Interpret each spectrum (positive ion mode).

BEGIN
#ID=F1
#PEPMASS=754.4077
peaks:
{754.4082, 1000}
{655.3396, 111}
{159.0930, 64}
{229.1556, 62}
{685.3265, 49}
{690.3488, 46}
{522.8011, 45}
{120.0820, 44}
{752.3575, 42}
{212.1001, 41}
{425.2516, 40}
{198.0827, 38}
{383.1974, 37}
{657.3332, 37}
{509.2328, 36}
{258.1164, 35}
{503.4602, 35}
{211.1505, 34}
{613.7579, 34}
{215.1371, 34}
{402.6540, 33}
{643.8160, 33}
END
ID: C36H57N7NaO9+; most likely C36H57N7O9 as [M+Na]+. No structure assigned. Another ion of the same compound would help confirm this. Confidence 0.86. It comes off at 4.2 min.
Peak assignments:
m/z 215.1371 C8H20N2NaO3+
m/z 655.3396 C31H48N6NaO8+ (loss of C5H9NO)
m/z 754.4082 C36H57N7NaO9+ (precursor)

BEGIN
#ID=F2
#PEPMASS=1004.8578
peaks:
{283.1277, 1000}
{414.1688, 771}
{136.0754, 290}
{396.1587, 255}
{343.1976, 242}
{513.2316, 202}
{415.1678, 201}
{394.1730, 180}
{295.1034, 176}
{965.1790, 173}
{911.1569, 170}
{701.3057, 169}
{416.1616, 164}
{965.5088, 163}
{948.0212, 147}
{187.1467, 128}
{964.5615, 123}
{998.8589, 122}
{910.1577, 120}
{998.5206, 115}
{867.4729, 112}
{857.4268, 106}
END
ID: Ion formula probably C65H114NO6+. It comes off at 6.2 min.

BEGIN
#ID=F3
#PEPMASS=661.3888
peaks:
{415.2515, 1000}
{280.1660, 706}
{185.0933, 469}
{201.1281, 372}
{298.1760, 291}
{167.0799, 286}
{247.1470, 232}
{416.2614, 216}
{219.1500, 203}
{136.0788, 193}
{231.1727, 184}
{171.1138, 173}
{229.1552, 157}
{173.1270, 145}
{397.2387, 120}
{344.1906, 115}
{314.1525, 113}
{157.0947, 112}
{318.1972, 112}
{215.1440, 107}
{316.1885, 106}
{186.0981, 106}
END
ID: C33H53N6O8+; most likely C33H52N6O8 as [M+H]+. No structure assigned. This scan alone may not settle the call. Confidence 0.73. It comes off at 4.0 min.
Peak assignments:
m/z 171.1138 C8H15N2O2+
m/z 185.0933 C8H13N2O3+
m/z 201.1281 C14H17O+
m/z 215.1440 C15H19O+
m/z 219.1500 C13H19N2O+
m/z 229.1552 C11H21N2O3+
m/z 231.1727 C14H21N3+•
m/z 247.1470 C19H19+
m/z 280.1660 C14H22N3O3+
m/z 298.1760 C14H24N3O4+
m/z 318.1972 C21H24N3+
m/z 415.2515 C14H35N6O8+

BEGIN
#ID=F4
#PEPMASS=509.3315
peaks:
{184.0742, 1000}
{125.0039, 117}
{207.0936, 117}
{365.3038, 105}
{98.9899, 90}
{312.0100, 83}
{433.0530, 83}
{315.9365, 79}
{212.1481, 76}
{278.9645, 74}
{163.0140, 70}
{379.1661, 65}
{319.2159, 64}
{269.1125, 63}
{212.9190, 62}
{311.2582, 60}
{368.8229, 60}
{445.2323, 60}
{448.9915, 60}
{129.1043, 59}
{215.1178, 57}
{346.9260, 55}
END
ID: Ion formula probably C24H50N2O7P+. This scan alone may not settle the call. Confidence 0.72. It comes off at 6.3 min.
Structure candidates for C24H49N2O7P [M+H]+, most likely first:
CCCCCCCCCCCCCCCC(=O)NC(COP(=O)([O-])OCC[N+](C)(C)C)C(=O)O, p=0.24
something else, p=0.76
Peak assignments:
m/z 215.1178 C13H15N2O+
m/z 311.2582 C19H35O3+ (loss of C5H15N2O4P)
m/z 319.2159 C15H32N2O3P+ (loss of C9H18O4)
m/z 365.3038 C23H41O3+ (loss of CH9N2O4P)

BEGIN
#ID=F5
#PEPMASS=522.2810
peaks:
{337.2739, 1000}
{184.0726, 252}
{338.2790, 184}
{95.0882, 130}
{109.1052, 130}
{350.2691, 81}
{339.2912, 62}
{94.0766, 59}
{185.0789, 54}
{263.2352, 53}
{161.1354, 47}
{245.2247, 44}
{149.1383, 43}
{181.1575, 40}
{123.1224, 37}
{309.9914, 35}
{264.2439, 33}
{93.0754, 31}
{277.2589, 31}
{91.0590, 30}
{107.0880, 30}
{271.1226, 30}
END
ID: Likely the lipid LPS 18:2 (C24H44NO9P, [M+H]+). This scan alone may not settle the call. Confidence 0.77. It comes off at 6.3 min.
Peak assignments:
m/z 263.2352 C18H31O+
m/z 337.2739 C21H37O3+ (loss of C3H8NO6P)
m/z 339.2912 C21H39O3+ (loss of C3H6NO6P)
m/z 350.2691 C21H36NO3+ (loss of C3H9O6P)

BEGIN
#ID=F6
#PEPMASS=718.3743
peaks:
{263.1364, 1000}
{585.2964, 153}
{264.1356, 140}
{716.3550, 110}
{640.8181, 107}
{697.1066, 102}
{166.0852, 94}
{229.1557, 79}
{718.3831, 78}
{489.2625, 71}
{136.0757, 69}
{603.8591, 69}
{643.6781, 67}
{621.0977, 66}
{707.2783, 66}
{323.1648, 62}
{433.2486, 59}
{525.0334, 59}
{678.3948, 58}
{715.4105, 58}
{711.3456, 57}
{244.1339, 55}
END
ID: C34H52N7O10+; most likely C34H51N7O10 as [M+H]+. No structure assigned. This scan alone may not settle the call. Confidence 0.82. It comes off at 4.1 min.
Peak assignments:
m/z 136.0757 C8H10NO+
m/z 229.1557 C11H21N2O3+
m/z 244.1339 C15H18NO2+
m/z 323.1648 C21H23O3+
m/z 718.3831 C34H52N7O10+ (precursor)

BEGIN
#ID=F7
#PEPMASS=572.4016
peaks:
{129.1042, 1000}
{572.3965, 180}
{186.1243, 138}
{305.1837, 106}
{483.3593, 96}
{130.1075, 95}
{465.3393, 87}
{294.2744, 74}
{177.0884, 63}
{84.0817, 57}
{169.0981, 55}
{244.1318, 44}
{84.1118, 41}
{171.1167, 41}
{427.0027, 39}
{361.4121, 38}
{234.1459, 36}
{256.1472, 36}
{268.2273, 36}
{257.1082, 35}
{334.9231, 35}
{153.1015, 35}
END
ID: The ion is C28H54N5O7+. This scan alone may not settle the call. Some main peaks are unassigned, so the spectrum may be mixed. It comes off at 5.7 min.

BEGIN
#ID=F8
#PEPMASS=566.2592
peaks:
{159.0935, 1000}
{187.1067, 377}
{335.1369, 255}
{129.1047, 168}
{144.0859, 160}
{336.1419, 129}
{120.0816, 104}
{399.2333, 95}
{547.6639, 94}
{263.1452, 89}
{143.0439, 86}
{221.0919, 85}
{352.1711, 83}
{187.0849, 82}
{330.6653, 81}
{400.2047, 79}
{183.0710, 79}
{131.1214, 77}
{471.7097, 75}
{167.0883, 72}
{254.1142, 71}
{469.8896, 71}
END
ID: Ion formula probably C29H36N5O7+. Some main peaks are unassigned, so the spectrum may be mixed. It comes off at 4.2 min.

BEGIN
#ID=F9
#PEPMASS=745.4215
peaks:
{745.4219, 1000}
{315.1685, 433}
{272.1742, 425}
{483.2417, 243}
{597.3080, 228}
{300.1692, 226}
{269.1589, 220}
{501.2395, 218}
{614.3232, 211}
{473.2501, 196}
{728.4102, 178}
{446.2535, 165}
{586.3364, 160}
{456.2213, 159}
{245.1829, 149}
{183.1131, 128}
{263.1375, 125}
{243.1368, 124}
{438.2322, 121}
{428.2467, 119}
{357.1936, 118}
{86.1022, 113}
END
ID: C36H57N8O9+; most likely C36H56N8O9 as [M+H]+. No structure assigned. Likely class: Polypeptides. This scan alone may not settle the call. Confidence 0.89. It comes off at 4.3 min.
Peak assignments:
m/z 183.1131 C9H15N2O2+
m/z 245.1829 C8H21N8O+
m/z 269.1589 C11H25O7+
m/z 428.2467 C14H34N7O8+
m/z 483.2417 C20H33N7O7+•
m/z 501.2395 C19H33N8O8+
m/z 745.4219 C36H57N8O9+ (precursor)

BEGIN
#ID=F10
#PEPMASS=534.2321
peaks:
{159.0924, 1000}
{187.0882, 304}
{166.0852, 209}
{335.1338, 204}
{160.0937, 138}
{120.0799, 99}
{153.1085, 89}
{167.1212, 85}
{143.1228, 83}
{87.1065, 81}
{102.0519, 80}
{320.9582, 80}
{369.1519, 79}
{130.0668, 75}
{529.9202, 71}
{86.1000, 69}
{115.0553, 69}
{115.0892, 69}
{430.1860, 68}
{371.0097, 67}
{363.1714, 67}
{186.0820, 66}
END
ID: C28H32N5O6+; most likely C28H31N5O6 as [M+H]+. No structure assigned. This scan alone may not settle the call. Confidence 0.76. It comes off at 4.4 min.
Structure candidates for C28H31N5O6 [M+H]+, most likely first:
CC(NC(=O)C1CCC(=O)N1)C(=O)NC(Cc1c[nH]c2ccccc12)C(=O)NC(Cc1ccccc1)C(=O)O (in silico), p=0.12
something else, p=0.88
Peak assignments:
m/z 115.0553 C9H7+
m/z 120.0799 C8H10N+
m/z 159.0924 C10H11N2+
m/z 335.1338 C15H19N4O5+ (loss of C13H13NO)
m/z 363.1714 C22H23N2O3+ (loss of C6H9N3O3)
m/z 430.1860 C24H24N5O3+ (loss of C4H8O3)

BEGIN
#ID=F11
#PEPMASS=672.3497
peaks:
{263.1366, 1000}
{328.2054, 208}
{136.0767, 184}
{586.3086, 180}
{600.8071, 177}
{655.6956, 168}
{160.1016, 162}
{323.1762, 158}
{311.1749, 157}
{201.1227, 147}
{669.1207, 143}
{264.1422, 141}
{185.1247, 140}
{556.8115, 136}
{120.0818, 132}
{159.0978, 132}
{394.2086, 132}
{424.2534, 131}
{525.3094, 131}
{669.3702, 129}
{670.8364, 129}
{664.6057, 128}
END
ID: Fragments with one fitting formula: 136.0767 C8H10NO+, 120.0818 C8H10N+. No confident formula. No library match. It comes off at 4.0 min.

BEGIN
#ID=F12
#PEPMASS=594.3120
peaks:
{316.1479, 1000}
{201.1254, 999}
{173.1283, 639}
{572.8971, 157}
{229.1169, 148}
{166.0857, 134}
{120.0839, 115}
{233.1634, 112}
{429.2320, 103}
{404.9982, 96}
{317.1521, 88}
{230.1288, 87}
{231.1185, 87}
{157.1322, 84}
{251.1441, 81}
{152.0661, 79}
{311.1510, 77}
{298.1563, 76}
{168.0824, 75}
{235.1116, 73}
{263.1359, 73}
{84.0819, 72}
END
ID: Ion formula probably C28H44N5O9+. Confidence 0.59. It comes off at 4.2 min.
Structure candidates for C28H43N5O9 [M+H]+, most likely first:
CC(C)CC(NC(=O)C(NC(=O)C(N)CCC(=O)O)C(C)C)C(=O)NC(Cc1ccccc1)C(=O)NC(CO)C(=O)O, p=0.07
CCC(C)C(NC(=O)C(Cc1ccccc1)NC(=O)C(CC(=O)O)NC(=O)C(CCCCN)NC(=O)C(C)O)C(=O)O (in silico), p=0.05
something else, p=0.88
Peak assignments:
m/z 84.0819 C5H10N+
m/z 152.0661 C3H10N3O4+
m/z 166.0857 C9H12NO2+
m/z 173.1283 C8H17N2O2+
m/z 201.1254 C12H15N3+•
m/z 230.1288 C13H16N3O+
m/z 235.1116 C17H15O+
m/z 251.1441 C18H19O+
m/z 263.1359 C9H19N4O5+
m/z 429.2320 C19H33N4O7+ (loss of C9H11NO2)

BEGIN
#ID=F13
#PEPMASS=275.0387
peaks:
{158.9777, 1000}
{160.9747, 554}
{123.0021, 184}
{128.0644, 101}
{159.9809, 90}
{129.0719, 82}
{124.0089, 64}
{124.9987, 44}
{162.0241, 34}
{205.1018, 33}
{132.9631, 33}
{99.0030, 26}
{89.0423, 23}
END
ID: Ion formula probably C16H13Cl2+. This scan alone may not settle the call. It comes off at 5.1 min.

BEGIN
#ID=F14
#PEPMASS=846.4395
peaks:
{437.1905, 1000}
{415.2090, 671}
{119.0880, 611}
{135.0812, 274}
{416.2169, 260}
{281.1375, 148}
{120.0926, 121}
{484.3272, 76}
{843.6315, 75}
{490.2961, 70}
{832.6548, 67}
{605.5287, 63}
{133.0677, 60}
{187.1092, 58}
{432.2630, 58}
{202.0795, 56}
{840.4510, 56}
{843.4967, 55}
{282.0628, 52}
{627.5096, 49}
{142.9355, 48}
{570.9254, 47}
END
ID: Ion formula probably C48H64NO12+. Another ion of the same compound would help confirm this. Confidence 0.68. It comes off at 6.0 min.
Peak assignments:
m/z 135.0812 C9H11O+
m/z 281.1375 C15H21O5+
m/z 415.2090 C24H31O6+
m/z 416.2169 C24H32O6+•
m/z 437.1905 C33H25O+
m/z 484.3272 C26H46NO7+
m/z 490.2961 C31H40NO4+

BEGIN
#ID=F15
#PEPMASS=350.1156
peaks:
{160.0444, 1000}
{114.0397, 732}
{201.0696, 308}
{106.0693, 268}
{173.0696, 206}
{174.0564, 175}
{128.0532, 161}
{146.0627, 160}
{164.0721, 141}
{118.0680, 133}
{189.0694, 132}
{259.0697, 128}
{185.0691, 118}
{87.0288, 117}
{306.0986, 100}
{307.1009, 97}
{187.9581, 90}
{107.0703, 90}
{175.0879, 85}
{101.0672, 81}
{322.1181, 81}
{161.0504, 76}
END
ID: Ion formula probably C16H20N3O4S+. This scan alone may not settle the call. Some main peaks are unassigned, so the spectrum may be mixed. It comes off at 4.4 min.

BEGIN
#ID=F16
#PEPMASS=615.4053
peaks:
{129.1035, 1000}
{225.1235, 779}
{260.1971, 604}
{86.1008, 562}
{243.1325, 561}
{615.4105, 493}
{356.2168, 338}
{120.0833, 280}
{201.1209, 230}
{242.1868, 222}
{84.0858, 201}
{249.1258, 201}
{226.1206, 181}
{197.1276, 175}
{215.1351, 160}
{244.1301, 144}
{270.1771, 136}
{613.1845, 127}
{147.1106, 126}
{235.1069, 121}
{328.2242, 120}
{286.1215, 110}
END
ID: Ion formula probably C29H55N6O8+. Confidence 0.58. It comes off at 4.1 min.
Structure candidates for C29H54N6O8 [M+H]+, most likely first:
CCC(C)C(N)C(=O)NC(CCC(=O)O)C(=O)NC(C(=O)NC(CCCCN)C(=O)NC(C(=O)O)C(C)CC)C(C)CC (in silico), p=0.05
CC(C)CC(N)C(=O)NC(CCC(=O)O)C(=O)NC(CC(C)C)C(=O)NC(CC(C)C)C(=O)NC(CCCCN)C(=O)O, p=0.04
CCC(C)C(N)C(=O)NC(CCC(=O)O)C(=O)NC(C(=O)NC(C(=O)NC(CCCCN)C(=O)O)C(C)CC)C(C)CC (in silico), p=0.03
something else, p=0.88
Peak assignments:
m/z 197.1276 C10H17N2O2+
m/z 225.1235 C11H17N2O3+
m/z 235.1069 C12H15N2O3+
m/z 242.1868 C12H24N3O2+
m/z 244.1301 C10H18N3O4+
m/z 260.1971 C12H26N3O3+
m/z 270.1771 C8H24N5O5+
m/z 328.2242 C16H30N3O4+
m/z 356.2168 C17H30N3O5+
m/z 615.4105 C29H55N6O8+ (precursor)

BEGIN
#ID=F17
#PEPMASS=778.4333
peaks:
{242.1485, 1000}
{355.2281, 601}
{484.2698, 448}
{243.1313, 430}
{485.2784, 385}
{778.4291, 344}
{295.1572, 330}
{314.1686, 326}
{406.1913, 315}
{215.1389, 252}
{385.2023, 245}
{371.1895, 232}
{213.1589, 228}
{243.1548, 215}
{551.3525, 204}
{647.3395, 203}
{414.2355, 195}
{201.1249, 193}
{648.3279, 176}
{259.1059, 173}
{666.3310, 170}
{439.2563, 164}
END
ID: C37H60N7O11+; most likely C37H59N7O11 as [M+H]+. No structure assigned. This scan alone may not settle the call. Confidence 0.81. It comes off at 4.1 min.
Peak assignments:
m/z 201.1249 C12H15N3+•
m/z 213.1589 C11H21N2O2+
m/z 215.1389 C10H19N2O3+
m/z 243.1313 C6H19N4O6+
m/z 485.2784 C26H37N4O5+
m/z 666.3310 C31H48N5O11+ (loss of C6H12N2)
m/z 778.4291 C37H60N7O11+ (precursor)

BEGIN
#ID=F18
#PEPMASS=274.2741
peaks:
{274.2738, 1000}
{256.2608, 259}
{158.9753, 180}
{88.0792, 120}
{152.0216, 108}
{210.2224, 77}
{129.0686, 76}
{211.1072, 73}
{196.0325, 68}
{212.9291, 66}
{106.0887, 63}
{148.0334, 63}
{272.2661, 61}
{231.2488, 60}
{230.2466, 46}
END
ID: The ion is C16H36NO2+. It comes off at 5.6 min.

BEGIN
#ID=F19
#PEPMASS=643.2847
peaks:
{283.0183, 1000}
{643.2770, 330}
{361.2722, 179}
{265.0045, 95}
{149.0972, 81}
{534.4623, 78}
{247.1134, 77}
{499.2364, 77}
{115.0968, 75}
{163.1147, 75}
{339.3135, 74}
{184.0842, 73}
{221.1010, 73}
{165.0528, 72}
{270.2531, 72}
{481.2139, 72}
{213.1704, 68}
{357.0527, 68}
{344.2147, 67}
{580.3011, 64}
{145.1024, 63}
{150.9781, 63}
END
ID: Likely the lipid LPI 20:4 (C29H49O12P, [M+Na]+). Confidence 0.75. It comes off at 6.2 min.
Peak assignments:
m/z 150.9781 C3H4O5P+
m/z 165.0528 C7H10NaO3+
m/z 221.1010 C9H17O6+
m/z 247.1134 C18H15O+
m/z 283.0183 C6H13NaO9P+

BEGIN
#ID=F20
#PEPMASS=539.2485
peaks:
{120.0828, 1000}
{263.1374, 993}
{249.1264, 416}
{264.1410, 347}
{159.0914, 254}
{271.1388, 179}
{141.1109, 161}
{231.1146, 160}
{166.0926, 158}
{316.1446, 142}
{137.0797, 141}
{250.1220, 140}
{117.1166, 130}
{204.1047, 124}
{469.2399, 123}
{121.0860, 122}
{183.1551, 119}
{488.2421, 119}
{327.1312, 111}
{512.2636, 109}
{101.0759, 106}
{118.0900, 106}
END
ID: Ion formula probably C28H35N4O7+. It comes off at 4.2 min.

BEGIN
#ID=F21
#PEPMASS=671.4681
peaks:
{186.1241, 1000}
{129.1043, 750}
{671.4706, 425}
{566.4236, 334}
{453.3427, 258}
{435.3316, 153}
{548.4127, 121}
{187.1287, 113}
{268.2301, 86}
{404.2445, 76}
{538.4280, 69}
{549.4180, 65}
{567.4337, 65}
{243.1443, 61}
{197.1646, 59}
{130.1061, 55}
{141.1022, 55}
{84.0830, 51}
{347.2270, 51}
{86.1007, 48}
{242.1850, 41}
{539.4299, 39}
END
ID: C33H63N6O8+; most likely C33H62N6O8 as [M+H]+. No structure assigned. Confidence 0.79. It comes off at 5.9 min.
Peak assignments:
m/z 141.1022 C7H13N2O+
m/z 186.1241 C8H16N3O2+
m/z 197.1646 C11H21N2O+
m/z 243.1443 C10H19N4O3+
m/z 347.2270 C15H31N4O5+
m/z 538.4280 C28H60NO8+ (loss of C5H3N5)
m/z 548.4127 C29H58NO8+ (loss of C4H5N5)
m/z 671.4706 C33H63N6O8+ (precursor)

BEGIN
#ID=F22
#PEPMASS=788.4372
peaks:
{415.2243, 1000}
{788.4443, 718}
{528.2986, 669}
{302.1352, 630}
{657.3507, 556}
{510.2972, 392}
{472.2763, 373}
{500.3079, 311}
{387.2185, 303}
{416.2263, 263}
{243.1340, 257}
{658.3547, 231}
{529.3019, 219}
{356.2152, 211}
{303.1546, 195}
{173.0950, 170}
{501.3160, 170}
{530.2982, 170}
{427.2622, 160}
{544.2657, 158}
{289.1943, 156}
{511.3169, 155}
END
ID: C35H62N7O13+; most likely C35H61N7O13 as [M+H]+. No structure assigned. Likely class: Carboxylic acids and derivatives. This scan alone may not settle the call. Confidence 0.86. It comes off at 4.1 min.
Peak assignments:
m/z 289.1943 C22H25+
m/z 356.2152 C12H30N5O7+
m/z 511.3169 C27H45NO8+•
m/z 530.2982 C26H44NO10+
m/z 544.2657 C25H40N2O11+•
m/z 788.4443 C35H62N7O13+ (precursor)

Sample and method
Sample origin: Homo sapiens
Instrument: maXis
Preparation in this study: Sputum extracted with ethyl acetate then methanol, diluted in methanol with ampicillin internal standard; Bruker maXis Impact II LC-MS/MS, Kinetex C18 UPLC column, 14 min water-acetonitrile gradient.
Clinical group: cystic fibrosis
Extract: ethyl acetate and methanol
Method: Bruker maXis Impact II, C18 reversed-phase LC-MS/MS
Material: sputum
Data set: Longitudinal CF Sputum Samples
Repository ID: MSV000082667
